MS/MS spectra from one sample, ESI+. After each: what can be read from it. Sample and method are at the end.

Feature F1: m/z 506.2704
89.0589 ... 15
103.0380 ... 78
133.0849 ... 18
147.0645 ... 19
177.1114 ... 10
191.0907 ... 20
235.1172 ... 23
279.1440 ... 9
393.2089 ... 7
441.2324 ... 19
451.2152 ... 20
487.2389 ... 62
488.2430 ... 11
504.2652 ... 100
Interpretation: Fragments with one fitting formula: 103.0380 C4H7O3+, 89.0589 C4H9O2+. Possible markers: 89.0589 (polyethylene glycol unit). Formula: undetermined. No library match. Eluted at 173 s.

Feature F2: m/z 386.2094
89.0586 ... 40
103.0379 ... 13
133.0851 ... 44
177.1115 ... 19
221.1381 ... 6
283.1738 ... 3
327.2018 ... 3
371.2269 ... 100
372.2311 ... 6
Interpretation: Probably not a sample metabolite as such: magnesium adduct ion, MgC13H34N2O9+. (p = 0.74). Eluted at 158 s.

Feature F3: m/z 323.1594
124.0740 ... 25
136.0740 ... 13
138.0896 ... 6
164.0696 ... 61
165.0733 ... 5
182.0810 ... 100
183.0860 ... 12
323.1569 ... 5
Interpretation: Ion formula probably C16H23N2O5+. This scan alone may not settle the call. (p = 0.79). Eluted at 175 s.
Assigned peaks: 164.0696 C9H10NO2+; 182.0810 C9H12NO3+; 323.1569 C16H23N2O5+ (precursor)

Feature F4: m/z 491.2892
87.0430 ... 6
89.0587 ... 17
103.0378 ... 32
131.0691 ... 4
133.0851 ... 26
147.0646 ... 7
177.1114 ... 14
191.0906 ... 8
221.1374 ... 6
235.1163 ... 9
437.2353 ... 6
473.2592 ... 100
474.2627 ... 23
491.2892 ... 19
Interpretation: Ion formula probably C28H44O5P+. This spectrum alone may not be enough to confirm it. Eluted at 172 s.

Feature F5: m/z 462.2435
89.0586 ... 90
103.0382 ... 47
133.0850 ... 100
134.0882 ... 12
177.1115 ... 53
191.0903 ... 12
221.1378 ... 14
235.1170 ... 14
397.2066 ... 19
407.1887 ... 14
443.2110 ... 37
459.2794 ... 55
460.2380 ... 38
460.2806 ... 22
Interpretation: Fragments with one fitting formula: 103.0382 C4H7O3+, 89.0586 C4H9O2+. Possible markers: 89.0586 (polyethylene glycol unit). Formula: undetermined. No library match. Eluted at 169 s.

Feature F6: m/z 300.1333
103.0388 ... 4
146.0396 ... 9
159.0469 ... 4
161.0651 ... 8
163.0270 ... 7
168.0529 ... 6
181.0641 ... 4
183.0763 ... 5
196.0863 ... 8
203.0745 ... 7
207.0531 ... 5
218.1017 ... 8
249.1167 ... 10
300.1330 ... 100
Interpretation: Composition C16H18N3O3+; not identified further. This scan alone may not settle the call. Eluted at 181 s.

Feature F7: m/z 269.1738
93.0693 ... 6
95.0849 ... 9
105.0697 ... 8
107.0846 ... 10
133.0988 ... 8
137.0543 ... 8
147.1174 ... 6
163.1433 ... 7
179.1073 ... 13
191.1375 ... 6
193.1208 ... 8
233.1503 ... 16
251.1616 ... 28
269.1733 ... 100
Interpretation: Composition C15H25O4+; not identified further. This scan alone may not settle the call. Eluted at 157 s.

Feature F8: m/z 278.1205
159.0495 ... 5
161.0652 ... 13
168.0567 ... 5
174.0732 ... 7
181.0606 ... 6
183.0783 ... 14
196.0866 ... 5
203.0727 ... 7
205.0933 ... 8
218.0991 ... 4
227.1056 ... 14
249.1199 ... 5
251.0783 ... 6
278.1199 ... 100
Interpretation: Precursor loses C2H4O2 to 218.0991. Formula: undetermined. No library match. Eluted at 177 s.

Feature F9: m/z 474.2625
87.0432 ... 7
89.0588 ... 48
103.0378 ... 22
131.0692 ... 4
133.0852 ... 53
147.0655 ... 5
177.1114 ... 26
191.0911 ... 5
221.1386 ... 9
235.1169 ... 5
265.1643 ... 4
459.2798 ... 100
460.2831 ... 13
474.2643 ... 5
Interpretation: Fragments with one fitting formula: 103.0378 C4H7O3+, 89.0588 C4H9O2+, 87.0432 C4H7O2+. Possible markers: 89.0588 (polyethylene glycol unit). Formula: undetermined. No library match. Eluted at 172 s.

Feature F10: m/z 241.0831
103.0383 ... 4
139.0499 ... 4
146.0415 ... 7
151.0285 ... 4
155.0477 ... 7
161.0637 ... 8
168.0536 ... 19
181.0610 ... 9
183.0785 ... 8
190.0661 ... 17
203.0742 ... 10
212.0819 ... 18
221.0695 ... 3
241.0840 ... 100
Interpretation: Precursor loses C2H4O2 to 181.0610. Fragments with one fitting formula: 103.0383 C4H7O3+. Formula: undetermined. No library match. Eluted at 168 s.

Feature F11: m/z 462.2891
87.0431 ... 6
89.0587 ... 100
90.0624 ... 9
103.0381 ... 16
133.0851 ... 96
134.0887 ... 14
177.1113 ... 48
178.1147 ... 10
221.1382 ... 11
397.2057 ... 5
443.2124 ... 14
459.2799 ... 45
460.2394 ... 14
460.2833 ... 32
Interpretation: C19H44NO11+; most likely C19H40O11 as [M+NH4]+. No structure assigned. This scan alone may not settle the call. (p = 0.86). Eluted at 170 s.
Structure candidates for C19H40O11 [M+NH4]+, most likely first: 0.23 OCCOCCOCCOCCOCCOCCOCCOCCOCCOCO; 0.03 COC(O)COCCOCCOCCOCCOCCOCCOCCOCCO; 0.74 other
Assigned peaks: 87.0431 C4H7O2+; 89.0587 C4H9O2+; 103.0381 C4H7O3+; 133.0851 C6H13O3+; 221.1382 C10H21O5+

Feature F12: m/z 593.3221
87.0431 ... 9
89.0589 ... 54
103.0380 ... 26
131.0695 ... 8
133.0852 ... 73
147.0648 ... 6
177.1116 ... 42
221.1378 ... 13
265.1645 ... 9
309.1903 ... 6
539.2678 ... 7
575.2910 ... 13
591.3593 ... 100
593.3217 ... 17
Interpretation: Fragments with one fitting formula: 103.0380 C4H7O3+, 89.0589 C4H9O2+, 87.0431 C4H7O2+. Possible markers: 89.0589 (polyethylene glycol unit). Formula: undetermined. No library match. Eluted at 183 s.

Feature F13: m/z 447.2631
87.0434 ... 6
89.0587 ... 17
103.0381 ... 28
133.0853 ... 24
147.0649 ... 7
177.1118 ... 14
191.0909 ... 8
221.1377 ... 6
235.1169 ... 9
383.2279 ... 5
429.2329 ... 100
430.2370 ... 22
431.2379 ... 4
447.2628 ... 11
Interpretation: Fragments with one fitting formula: 103.0381 C4H7O3+, 89.0587 C4H9O2+, 87.0434 C4H7O2+. Possible markers: 89.0587 (polyethylene glycol unit). Formula: undetermined. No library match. Eluted at 166 s.

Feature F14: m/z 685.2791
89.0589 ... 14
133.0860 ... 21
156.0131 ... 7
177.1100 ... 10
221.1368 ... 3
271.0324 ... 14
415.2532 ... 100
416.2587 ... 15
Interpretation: Fragments with one fitting formula: 133.0860 C6H13O3+, 89.0589 C4H9O2+. Possible markers: 133.0860 (polyethylene glycol unit). Formula: undetermined. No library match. Eluted at 163 s.

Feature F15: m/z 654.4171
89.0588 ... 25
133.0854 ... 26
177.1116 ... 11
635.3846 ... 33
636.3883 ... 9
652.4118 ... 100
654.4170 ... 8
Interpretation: Likely HO-PEG14-OH, OCCOCCOCCOCCOCCOCCOCCOCCOCCOCCOCCOCCOCCOCCO (C28H58O15, [M+NH4]+). The selected precursor is its M+2 isotope peak. (p = 0.71). Eluted at 188 s.

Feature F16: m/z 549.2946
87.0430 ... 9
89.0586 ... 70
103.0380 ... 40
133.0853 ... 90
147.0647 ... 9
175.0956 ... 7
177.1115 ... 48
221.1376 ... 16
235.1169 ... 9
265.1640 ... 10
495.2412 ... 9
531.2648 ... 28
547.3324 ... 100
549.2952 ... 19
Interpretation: Fragments with one fitting formula: 103.0380 C4H7O3+, 89.0586 C4H9O2+, 87.0430 C4H7O2+. Possible markers: 89.0586 (polyethylene glycol unit). Formula: undetermined. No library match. Eluted at 178 s.

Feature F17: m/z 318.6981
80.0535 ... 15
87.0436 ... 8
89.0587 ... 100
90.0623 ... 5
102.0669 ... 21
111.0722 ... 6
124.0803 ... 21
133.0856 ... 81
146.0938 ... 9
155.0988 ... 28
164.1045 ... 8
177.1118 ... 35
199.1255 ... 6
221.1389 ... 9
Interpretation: Fragments with one fitting formula: 89.0587 C4H9O2+, 87.0436 C4H7O2+. Possible markers: 89.0587 (polyethylene glycol unit). Formula: undetermined. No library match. Eluted at 187 s.

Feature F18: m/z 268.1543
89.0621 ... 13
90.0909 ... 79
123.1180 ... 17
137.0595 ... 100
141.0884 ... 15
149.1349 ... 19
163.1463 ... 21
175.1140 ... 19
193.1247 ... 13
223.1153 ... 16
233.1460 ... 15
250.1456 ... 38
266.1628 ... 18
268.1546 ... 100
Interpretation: C14H22NO4+; most likely C14H21NO4 as [M+H]+. No structure assigned. Eluted at 155 s.

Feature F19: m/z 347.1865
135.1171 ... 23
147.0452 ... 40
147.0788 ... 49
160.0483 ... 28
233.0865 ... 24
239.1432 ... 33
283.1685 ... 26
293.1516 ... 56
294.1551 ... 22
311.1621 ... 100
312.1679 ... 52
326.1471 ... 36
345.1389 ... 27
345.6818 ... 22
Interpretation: Precursor loses CH2O2 + H2O to 283.1685. Fragments with one fitting formula: 135.1171 C10H15+. Formula: undetermined. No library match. Eluted at 186 s.

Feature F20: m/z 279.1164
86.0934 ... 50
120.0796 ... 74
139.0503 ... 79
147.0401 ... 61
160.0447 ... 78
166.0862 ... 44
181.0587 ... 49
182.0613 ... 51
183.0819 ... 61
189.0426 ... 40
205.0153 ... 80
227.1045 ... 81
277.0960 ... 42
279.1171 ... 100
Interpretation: Fragments with one fitting formula: 120.0796 C8H10N+. Possible markers: 120.0796 (phenylalanine immonium). Formula: undetermined. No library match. Eluted at 175 s.

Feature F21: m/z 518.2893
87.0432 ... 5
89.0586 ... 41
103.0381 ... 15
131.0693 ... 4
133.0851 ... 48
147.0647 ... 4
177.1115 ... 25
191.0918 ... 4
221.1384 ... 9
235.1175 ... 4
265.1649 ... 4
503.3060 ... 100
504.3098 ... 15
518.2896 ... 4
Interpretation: Fragments with one fitting formula: 103.0381 C4H7O3+, 89.0586 C4H9O2+. Possible markers: 89.0586 (polyethylene glycol unit). Formula: undetermined. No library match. Eluted at 176 s.

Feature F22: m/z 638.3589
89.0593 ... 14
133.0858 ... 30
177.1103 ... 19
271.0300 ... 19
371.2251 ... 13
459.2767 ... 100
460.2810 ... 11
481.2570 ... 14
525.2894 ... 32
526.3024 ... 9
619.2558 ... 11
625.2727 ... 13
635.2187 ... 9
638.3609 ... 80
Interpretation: C26H56NO16+; most likely C26H52O16 as [M+NH4]+. No structure assigned. Class: Organooxygen compounds. This scan alone may not settle the call. (p = 0.86). Eluted at 162 s.
Structure candidates for C26H52O16 [M+NH4]+, most likely first: 0.17 OCCOCCOCCOCCOCCOCCOCCOCCOCCOCCOC1OC(CO)C(O)C(O)C1O (in silico); 0.83 other
Assigned peaks: 89.0593 C4H9O2+; 133.0858 C6H13O3+; 271.0300 C7H11O11+; 371.2251 C16H35O9+; 459.2767 C20H43O11+; 525.2894 C24H45O12+; 638.3609 C26H56NO16+ (precursor)

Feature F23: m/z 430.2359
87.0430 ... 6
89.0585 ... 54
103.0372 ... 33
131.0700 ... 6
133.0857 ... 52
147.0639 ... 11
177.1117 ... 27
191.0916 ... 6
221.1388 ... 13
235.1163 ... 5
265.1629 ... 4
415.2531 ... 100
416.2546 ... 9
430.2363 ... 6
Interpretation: Fragments with one fitting formula: 133.0857 C6H13O3+, 131.0700 C6H11O3+, 89.0585 C4H9O2+, 87.0430 C4H7O2+. Possible markers: 133.0857 (polyethylene glycol unit), 89.0585 (polyethylene glycol unit). Formula: undetermined. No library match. Eluted at 168 s.

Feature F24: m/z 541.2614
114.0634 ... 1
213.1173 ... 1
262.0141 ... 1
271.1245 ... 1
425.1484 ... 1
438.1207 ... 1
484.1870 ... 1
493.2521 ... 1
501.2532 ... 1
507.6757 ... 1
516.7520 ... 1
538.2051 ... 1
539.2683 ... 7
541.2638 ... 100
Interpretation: Ion formula probably C22H46KO12+. This scan alone may not settle the call. Eluted at 174 s.

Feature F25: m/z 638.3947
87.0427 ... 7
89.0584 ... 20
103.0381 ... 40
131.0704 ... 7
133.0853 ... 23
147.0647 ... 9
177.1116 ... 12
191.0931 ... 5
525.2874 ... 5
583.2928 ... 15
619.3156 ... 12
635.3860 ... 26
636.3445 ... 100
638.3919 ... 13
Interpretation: Ion formula probably C27H60NO15+. Some main peaks are unassigned, so the spectrum may be mixed. Eluted at 186 s.

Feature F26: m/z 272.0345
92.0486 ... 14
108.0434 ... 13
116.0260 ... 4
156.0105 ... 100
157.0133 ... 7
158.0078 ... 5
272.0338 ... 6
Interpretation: Likely sulfamethizole, Cc1nnc(NS(=O)(=O)c2ccc(N)cc2)s1 (C9H10N4O2S2, [M+H]+). The selected precursor is its M+1 isotope peak. (p = 0.74). Eluted at 161 s.

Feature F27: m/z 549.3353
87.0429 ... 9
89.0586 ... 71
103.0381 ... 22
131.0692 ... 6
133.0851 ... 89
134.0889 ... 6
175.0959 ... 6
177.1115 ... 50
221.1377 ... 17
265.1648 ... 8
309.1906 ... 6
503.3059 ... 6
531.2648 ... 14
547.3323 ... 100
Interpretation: Fragments with one fitting formula: 103.0381 C4H7O3+, 89.0586 C4H9O2+, 87.0429 C4H7O2+. Possible markers: 89.0586 (polyethylene glycol unit). Formula: undetermined. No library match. Eluted at 179 s.

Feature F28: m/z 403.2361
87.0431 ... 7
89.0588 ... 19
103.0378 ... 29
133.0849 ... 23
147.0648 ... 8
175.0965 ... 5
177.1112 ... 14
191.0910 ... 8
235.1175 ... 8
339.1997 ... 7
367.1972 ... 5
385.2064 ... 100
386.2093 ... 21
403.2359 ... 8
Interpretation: Probably not a sample metabolite as such: magnesium adduct ion, MgC14H36N4O6Na+. (p = 0.73). Eluted at 158 s.

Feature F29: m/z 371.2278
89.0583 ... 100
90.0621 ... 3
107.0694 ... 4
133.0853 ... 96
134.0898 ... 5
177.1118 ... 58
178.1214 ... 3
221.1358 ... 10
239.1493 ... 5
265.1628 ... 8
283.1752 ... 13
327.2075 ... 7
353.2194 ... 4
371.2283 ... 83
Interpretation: Composition C16H35O9+; not identified further. This scan alone may not settle the call. (p = 0.95). Eluted at 161 s.
Assigned peaks: 133.0853 C6H13O3+; 239.1493 C10H23O6+; 265.1628 C12H25O6+; 283.1752 C12H27O7+ loss of C4H8O2; 371.2283 C16H35O9+ (precursor)

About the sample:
Organism: Homo sapiens
MS platform: maXis
Study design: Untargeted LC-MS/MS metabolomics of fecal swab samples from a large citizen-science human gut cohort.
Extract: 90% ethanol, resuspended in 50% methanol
Material: feces
Dataset: AmericanGut3K dataset
Accession: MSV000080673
